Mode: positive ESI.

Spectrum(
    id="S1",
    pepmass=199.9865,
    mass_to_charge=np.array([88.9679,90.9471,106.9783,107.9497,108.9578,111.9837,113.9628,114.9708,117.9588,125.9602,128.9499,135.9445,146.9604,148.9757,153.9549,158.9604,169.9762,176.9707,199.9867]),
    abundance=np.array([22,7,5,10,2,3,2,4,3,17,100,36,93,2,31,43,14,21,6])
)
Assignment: Likely inorganic or metal-containing ion. Estimated probability 0.80. RT = 8.0 min

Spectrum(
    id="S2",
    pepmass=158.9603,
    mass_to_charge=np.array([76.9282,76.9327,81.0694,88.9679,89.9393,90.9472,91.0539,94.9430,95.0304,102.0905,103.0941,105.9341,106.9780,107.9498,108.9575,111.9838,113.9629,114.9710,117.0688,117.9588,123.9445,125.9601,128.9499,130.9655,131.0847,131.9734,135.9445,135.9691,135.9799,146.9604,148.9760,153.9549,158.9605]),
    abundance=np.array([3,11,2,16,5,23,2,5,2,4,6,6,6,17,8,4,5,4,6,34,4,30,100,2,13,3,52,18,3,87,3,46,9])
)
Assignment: Likely inorganic or metal-containing ion. Estimated probability 0.80. RT = 8.0 min

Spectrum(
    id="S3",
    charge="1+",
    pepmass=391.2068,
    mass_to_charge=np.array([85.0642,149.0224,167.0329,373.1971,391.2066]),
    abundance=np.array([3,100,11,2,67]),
    ann=["","C8H5O3+","C8H7O4+","","C20H32NaO6+ precursor"]
)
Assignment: Tentative composition C20H32NaO6+. Estimated probability 0.67. RT = 8.1 min

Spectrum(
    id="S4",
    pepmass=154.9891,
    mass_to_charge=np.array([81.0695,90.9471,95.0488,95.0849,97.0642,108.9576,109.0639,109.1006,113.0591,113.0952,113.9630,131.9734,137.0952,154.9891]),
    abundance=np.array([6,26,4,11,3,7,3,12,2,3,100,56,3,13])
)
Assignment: Likely iron adduct ion: FeC4H7N2O+. Estimated probability 0.92. RT = 8.1 min

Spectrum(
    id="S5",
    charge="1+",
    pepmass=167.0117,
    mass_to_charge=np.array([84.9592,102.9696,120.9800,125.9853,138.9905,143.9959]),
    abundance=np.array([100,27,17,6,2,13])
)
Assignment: Likely inorganic or metal-containing ion. Estimated probability 0.80. RT = 8.2 min

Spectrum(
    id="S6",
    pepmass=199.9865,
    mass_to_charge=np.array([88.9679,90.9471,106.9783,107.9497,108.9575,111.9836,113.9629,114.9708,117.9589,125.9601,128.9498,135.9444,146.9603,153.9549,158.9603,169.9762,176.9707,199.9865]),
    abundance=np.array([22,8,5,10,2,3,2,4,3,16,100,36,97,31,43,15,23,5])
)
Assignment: Likely inorganic or metal-containing ion. Estimated probability 0.80. RT = 8.3 min

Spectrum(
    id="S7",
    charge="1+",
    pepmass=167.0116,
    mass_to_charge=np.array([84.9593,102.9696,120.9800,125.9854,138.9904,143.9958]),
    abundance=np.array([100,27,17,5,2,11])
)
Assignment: Likely inorganic or metal-containing ion. Estimated probability 0.80. RT = 8.3 min

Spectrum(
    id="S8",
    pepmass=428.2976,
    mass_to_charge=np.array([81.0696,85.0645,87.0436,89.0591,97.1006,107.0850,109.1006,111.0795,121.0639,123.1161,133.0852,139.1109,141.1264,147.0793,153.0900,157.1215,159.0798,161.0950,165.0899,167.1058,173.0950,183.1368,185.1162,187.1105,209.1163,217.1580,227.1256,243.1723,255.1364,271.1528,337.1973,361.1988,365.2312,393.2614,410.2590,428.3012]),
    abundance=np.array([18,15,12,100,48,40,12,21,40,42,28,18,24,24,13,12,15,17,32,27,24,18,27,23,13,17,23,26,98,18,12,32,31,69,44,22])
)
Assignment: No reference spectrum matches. Tentative formulas, best first: C23H42NO6+ (score 0.27, explains 69%). Neutral losses: H2O + NH3 to 393.2614. Low-mass fragments fit 167.1058 C10H15O2+, 165.0899 C10H13O2+, 157.1215 C9H17O2+, 153.0900 C9H13O2+, 147.0793 C10H11O+, 141.1264 C9H17O+, 139.1109 C9H15O+, 133.0852 C6H13O3+, 123.1161 C9H15+, 121.0639 C8H9O+, 111.0795 C7H11O+, 109.1006 C8H13+, 107.0850 C8H11+, 97.1006 C7H13+, 89.0591 C4H9O2+, 87.0436 C4H7O2+, 85.0645 C5H9O+, 81.0696 C6H9+. Often a marker: 133.0852 (polyethylene glycol unit), 89.0591 (polyethylene glycol unit); isomers are possible. RT = 8.5 min

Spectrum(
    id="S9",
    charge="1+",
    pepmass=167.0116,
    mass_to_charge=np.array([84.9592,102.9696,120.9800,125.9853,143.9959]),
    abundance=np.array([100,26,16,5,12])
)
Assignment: Likely inorganic or metal-containing ion. Estimated probability 0.80. RT = 8.5 min

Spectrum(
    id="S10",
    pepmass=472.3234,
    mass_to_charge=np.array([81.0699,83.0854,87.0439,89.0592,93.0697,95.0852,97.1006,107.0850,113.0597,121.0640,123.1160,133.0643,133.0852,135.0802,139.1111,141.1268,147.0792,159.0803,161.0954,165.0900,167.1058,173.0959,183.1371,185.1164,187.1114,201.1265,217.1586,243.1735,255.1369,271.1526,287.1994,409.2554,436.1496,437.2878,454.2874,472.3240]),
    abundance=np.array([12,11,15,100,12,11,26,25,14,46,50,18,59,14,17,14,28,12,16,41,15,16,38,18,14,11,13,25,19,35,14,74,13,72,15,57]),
    ann=["C6H9+","C6H11+","C4H7O2+","","C7H9+","C7H11+","C7H13+","C8H11+","C6H9O2+","C8H9O+","C9H15+","C9H9O+","","C9H11O+","C9H15O+","C9H17O+","C10H11O+","C11H11O+","C11H13O+","C10H13O2+","C10H15O2+","C12H13O+","C11H19O2+","C10H17O3+","C13H15O+","C14H17O+","","C17H23O+","C17H19O2+","C14H23O5+","","C23H37O6+ loss of C2H9NO","","C25H41O6+ loss of H2O + NH3","","C25H46NO7+ precursor"]
)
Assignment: Likely formula C25H42O7 ([M+NH4]+, ion C25H46NO7+). Estimated probability 0.83. RT = 8.5 min

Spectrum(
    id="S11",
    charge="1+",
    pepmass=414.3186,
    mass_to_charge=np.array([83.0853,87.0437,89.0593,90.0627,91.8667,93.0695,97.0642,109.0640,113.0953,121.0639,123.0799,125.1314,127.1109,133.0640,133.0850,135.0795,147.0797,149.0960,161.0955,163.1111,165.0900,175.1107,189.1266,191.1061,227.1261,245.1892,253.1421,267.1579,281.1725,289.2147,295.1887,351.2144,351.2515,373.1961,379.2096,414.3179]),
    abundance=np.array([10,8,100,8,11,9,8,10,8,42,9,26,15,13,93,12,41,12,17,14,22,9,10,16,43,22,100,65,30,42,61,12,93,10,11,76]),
    ann=["C6H11+","C4H7O2+","","","","C7H9+","C6H9O+","C7H9O+","C7H13O+","C8H9O+","C8H11O+","C9H17+","C8H15O+","C9H9O+","","C9H11O+","C10H11O+","C10H13O+","C11H13O+","C11H15O+","C10H13O2+","C12H15O+","C13H17O+","C12H15O2+","C12H19O4+ loss of C11H25NO","","","","","","","","C21H35O4+ loss of C2H9NO","","","C23H44NO5+ precursor"]
)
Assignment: Likely formula C23H40O5 ([M+NH4]+, ion C23H44NO5+). Estimated probability 0.98. RT = 8.5 min

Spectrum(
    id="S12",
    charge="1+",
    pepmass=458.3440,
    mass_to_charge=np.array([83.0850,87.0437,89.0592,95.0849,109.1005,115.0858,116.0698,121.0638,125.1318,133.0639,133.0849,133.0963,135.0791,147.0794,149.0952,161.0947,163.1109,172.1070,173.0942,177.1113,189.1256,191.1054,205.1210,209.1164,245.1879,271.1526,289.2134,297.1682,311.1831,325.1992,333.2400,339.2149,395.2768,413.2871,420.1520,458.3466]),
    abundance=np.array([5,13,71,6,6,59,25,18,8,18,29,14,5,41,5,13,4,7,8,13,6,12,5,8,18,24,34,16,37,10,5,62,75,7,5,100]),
    ann=["C6H11+","C4H7O2+","","C7H11+","C8H13+","","","C8H9O+","C9H17+","C9H9O+","","","C9H11O+","C10H11O+","C10H13O+","C11H13O+","C11H15O+","","C12H13O+","","C13H17O+","C12H15O2+","C13H17O2+","C12H17O3+","C17H25O+","C14H23O5+ loss of C11H25NO","","","","","","","C23H39O5+ loss of C2H9NO","C23H41O6+ loss of C2H7N","","C25H48NO6+ precursor"]
)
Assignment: Ion formula C25H48NO6+; adduct and structure open. A better scan would help confirm this. Estimated probability 0.97. RT = 8.6 min

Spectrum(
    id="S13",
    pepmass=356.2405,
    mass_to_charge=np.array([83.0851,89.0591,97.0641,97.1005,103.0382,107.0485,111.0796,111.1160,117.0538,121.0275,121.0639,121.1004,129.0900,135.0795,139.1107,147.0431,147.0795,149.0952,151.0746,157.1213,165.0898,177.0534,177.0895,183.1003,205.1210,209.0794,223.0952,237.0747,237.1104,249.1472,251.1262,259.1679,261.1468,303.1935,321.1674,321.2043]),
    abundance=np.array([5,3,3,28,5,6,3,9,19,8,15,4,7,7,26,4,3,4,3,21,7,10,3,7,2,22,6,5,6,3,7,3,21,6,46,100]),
    ann=["C6H11+","","","C7H13+","C4H7O3+","C7H7O+","","C8H15+","C5H9O3+","C7H5O2+","C8H9O+","","C7H13O2+","C9H11O+","C9H15O+","C9H7O2+","","","","C9H17O2+ loss of C10H17NO3","C10H13O2+ loss of C9H21NO3","C10H9O3+ loss of C9H25NO2","","C10H15O3+ loss of C9H19NO2","","","","","","","","","C16H21O3+ loss of C3H13NO2","C19H27O3+ loss of 2 H2O + NH3","","C19H29O4+ loss of H2O + NH3"]
)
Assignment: Likely formula C19H30O5 ([M+NH4]+, ion C19H34NO5+). Estimated probability 0.78. RT = 8.6 min

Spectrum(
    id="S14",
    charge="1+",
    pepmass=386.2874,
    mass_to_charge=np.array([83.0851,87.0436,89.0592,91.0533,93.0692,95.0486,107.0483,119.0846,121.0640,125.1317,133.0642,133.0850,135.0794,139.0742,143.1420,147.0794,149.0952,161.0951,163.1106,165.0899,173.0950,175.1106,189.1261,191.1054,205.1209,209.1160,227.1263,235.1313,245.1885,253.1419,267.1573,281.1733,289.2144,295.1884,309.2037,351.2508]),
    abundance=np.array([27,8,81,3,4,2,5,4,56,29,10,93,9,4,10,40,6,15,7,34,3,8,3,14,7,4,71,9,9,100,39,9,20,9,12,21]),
    ann=["C6H11+","C4H7O2+","","","C7H9+","","C7H7O+","C9H11+","C8H9O+","C9H17+","C9H9O+","","C9H11O+","C8H11O2+","C9H19O+","C10H11O+","C10H13O+","C11H13O+","C11H15O+","C10H13O2+","","C12H15O+","","C12H15O2+ loss of C9H25NO3","C13H17O2+ loss of C8H23NO3","","C12H19O4+ loss of C9H21NO","","","","","","C19H29O2+ loss of C2H11NO3","","C18H29O4+ loss of C3H11NO","C21H35O4+ loss of H2O + NH3"]
)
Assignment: Likely formula C21H36O5 ([M+NH4]+, ion C21H40NO5+). Estimated probability 1.00. RT = 8.6 min

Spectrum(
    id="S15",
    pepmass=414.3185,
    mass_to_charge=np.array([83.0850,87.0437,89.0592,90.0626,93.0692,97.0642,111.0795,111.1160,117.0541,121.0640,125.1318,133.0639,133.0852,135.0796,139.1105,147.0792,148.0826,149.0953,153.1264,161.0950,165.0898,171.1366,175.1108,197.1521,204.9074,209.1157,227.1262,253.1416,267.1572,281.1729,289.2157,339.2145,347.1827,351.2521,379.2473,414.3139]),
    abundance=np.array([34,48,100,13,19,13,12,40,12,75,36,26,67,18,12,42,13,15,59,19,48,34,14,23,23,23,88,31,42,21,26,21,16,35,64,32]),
    ann=["C6H11+","C4H7O2+","","","C7H9+","C6H9O+","C7H11O+","C8H15+","C5H9O3+","C8H9O+","C9H17+","C9H9O+","","C9H11O+","C9H15O+","C10H11O+","","C10H13O+","C10H17O+","C11H13O+","C10H13O2+","C10H19O2+","C12H15O+","C12H21O2+","","C12H17O3+","C12H19O4+ loss of C11H25NO","","","","","","","","","C23H44NO5+ precursor"]
)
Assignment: Likely formula C23H40O5 ([M+NH4]+, ion C23H44NO5+). Estimated probability 0.90. RT = 8.7 min

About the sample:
Source given for the study: environmental samples
Mass spectrometer: Q Exactive
This injection: extract: PPL solid-phase extraction; material: seawater dissolved organic matter; bloom: 3; setting: BEAST 2018 mesocosm experiment
Study: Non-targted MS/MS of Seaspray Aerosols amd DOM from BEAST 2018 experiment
Tags: DOM, Seaspray, Aerosol
